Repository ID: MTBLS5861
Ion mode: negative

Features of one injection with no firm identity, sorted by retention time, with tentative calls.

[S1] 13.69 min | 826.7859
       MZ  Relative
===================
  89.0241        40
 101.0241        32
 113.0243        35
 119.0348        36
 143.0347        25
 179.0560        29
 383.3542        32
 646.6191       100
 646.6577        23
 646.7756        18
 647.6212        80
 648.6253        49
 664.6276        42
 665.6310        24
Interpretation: Unassigned. The spectrum may be mixed.

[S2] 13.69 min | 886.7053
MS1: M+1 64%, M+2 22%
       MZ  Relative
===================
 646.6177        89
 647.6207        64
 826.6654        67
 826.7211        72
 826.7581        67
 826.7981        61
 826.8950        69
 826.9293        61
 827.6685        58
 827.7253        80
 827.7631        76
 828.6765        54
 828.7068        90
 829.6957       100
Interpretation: Probably HexCer 42:1;O3, C48H93NO9, as [M+CH3COO]-. Some main peaks are unassigned, so the spectrum may be mixed.

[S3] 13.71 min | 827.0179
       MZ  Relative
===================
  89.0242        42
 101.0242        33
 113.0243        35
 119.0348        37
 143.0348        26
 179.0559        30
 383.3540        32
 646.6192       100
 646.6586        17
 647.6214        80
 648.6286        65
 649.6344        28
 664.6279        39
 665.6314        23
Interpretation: No confident match or formula. The spectrum may be mixed.

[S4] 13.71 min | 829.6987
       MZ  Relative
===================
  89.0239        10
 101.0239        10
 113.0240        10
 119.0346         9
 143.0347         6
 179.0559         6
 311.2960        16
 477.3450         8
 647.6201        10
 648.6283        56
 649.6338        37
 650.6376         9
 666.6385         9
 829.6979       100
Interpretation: Probably HexCer 42:0;O3, C48H95NO9, as [M-H]-. What was isolated is the M+1 isotope of that ion. The spectrum may be mixed.

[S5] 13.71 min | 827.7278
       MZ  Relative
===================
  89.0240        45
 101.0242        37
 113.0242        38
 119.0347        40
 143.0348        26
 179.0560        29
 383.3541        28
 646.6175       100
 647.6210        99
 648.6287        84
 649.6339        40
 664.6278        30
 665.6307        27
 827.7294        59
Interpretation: Not annotated. The spectrum may be mixed.

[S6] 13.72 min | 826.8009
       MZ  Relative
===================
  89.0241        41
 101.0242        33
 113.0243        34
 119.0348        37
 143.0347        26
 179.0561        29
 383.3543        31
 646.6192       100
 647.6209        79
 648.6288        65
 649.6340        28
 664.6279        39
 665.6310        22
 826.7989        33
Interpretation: Unassigned. The spectrum may be mixed.

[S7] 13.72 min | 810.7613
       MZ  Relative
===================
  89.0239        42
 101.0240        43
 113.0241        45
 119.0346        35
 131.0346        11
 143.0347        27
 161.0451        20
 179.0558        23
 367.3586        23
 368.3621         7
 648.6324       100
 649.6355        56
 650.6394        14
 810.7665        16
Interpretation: Fragments: 648.6324 C42H82NO3-, 113.0241 C5H5O3-, 101.0240 C4H5O3-, 89.0239 C3H5O3-. Tentative composition C50H100NO6-. The spectrum may be mixed.

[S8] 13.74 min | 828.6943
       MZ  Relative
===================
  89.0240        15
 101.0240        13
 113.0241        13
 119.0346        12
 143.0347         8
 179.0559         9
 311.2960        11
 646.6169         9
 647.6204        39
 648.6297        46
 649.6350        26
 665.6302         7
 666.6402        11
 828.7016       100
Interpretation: Ion C48H94NO9-, likely [M-H]- of C48H95NO9; structure open. The spectrum may be mixed.
